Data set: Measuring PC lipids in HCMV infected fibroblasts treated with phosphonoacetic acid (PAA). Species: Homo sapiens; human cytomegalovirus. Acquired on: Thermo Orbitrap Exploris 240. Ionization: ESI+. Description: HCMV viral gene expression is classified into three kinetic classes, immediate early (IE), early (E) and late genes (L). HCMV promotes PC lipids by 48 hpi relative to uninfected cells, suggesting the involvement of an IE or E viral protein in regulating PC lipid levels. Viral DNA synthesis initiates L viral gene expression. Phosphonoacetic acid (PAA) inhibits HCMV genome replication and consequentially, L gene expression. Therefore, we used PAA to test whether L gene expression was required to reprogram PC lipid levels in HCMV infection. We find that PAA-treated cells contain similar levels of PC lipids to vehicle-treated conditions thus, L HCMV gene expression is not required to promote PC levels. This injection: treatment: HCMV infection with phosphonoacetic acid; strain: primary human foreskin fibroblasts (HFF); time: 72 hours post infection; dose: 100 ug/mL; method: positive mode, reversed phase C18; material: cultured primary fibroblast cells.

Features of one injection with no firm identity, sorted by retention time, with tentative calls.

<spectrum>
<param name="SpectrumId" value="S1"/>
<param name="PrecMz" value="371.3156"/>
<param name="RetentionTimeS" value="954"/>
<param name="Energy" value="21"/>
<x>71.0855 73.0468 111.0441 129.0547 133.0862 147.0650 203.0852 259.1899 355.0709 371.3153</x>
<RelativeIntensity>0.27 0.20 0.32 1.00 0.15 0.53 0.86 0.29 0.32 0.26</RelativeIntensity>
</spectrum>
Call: Likely Di(2-ethylhexyl) adipate, CCCCC(CC)COC(=O)CCCCC(=O)OCC(CC)CCCC (C22H42O4, [M+H]+). Likely class: Fatty Acyls. (p = 0.86).
Chance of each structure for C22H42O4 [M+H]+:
Di(2-ethylhexyl) adipate, CCCCC(CC)COC(=O)CCCCC(=O)OCC(CC)CCCC, p=0.86
Dioctyl adipate, CCCCCCCCOC(=O)CCCCC(=O)OCCCCCCCC, p=0.03
other, p=0.11
Assigned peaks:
71.0855 = C5H11+
111.0441 = C6H7O2+
129.0547 = C6H9O3+
147.0650 = C6H11O4+
259.1899 = C14H27O4+ (*OC(=O)CCCCC(=O)OCC(CC)CCCC)
371.3153 = precursor

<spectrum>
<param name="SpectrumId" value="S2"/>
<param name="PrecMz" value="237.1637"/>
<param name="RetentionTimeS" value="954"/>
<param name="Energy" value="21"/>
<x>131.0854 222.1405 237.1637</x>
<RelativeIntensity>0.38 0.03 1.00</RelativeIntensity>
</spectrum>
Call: Best ion formula, uncertain: C18H21+. (p = 0.88).
Assigned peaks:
131.0854 = C10H11+
237.1637 = precursor

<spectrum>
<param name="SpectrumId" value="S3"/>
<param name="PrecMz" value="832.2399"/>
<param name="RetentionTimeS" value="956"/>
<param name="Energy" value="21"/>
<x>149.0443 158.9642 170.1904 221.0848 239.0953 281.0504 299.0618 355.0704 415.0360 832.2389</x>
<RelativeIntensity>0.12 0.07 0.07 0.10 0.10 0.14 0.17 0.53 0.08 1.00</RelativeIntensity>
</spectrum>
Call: Unknown.

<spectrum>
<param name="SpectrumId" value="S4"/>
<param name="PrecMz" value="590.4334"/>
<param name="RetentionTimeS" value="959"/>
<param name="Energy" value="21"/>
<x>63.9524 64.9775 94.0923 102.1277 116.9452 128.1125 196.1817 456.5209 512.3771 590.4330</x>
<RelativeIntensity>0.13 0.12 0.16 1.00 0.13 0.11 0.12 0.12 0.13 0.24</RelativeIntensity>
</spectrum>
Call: Ranked ion formulas (unconfirmed): C35H61NO4P+ (35% of fragment height).

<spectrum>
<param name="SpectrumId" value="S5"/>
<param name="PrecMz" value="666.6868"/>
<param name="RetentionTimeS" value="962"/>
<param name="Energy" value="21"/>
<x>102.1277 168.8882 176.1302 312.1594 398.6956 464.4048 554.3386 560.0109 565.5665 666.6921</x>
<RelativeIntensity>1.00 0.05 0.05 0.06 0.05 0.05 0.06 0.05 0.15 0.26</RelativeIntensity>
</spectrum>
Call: Ranked ion formulas (unconfirmed): C42H88N3O2+ (42% of fragment height).

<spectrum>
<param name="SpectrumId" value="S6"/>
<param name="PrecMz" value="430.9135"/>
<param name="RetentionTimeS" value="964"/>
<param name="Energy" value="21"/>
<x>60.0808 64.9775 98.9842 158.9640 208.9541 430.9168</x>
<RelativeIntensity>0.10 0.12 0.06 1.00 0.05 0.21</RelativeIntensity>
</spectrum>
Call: Likely inorganic or metal-containing ion. A better scan would help confirm this. (p = 0.78)

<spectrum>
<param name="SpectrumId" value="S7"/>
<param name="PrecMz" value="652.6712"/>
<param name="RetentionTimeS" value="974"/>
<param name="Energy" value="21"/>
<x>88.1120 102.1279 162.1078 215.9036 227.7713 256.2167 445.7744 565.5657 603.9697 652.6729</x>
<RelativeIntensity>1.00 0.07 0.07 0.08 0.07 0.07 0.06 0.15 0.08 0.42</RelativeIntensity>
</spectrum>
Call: Ranked ion formulas (unconfirmed): C41H86N3O2+ (50% of fragment height).

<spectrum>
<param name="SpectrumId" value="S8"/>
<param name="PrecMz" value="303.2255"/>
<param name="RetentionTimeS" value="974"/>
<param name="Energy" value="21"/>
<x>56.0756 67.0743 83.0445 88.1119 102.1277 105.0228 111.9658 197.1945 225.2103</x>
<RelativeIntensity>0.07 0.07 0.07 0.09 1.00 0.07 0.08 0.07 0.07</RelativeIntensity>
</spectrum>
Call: Unknown.

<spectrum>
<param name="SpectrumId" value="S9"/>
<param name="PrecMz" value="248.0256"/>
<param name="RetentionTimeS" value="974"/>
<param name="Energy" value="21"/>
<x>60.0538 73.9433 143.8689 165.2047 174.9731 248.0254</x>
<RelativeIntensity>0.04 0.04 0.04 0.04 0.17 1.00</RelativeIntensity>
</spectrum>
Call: Likely inorganic or metal-containing ion. (p = 0.65)

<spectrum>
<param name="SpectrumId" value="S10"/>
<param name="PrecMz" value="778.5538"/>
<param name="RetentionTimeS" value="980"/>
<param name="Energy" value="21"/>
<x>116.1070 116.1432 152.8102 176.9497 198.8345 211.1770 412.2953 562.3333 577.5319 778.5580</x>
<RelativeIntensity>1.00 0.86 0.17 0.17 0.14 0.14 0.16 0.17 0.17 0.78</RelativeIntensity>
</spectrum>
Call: Unassigned.

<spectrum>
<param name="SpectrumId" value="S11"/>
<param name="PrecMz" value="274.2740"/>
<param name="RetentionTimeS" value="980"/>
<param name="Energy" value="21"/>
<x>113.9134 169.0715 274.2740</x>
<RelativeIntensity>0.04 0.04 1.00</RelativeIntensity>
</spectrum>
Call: The ion is C16H36NO2+. A better scan would help confirm this.

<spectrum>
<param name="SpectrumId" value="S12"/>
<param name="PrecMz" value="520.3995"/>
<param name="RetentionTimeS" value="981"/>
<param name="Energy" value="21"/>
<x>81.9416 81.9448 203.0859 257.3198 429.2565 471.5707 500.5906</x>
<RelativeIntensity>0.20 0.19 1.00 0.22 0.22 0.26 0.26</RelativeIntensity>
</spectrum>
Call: Ranked ion formulas (unconfirmed): C31H54NO5+ (26% of fragment height).

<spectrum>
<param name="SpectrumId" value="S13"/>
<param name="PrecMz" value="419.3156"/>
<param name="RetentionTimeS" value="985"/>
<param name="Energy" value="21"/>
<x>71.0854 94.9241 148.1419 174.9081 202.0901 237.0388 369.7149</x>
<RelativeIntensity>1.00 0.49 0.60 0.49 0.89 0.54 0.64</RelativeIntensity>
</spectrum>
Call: Likely formula C26H42O4 ([M+H]+, ion C26H43O4+). Some main peaks are unassigned, so the spectrum may be mixed.

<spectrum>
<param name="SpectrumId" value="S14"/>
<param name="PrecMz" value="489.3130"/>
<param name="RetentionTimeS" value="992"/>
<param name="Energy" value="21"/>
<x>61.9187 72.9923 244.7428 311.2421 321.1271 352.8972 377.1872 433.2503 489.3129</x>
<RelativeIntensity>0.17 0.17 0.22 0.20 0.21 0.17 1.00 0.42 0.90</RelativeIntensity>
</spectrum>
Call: Losses from the precursor: C4H8 to 433.2503.

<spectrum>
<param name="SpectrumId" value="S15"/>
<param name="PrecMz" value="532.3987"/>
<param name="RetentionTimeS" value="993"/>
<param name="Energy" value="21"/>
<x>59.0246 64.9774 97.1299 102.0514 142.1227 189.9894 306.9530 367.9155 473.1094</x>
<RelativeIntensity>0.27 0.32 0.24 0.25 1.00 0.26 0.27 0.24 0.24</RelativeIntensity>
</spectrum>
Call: Best ion formula, uncertain: C32H54NO5+. A better scan would help confirm this. Some main peaks are unassigned, so the spectrum may be mixed. The spectrum may be mixed.
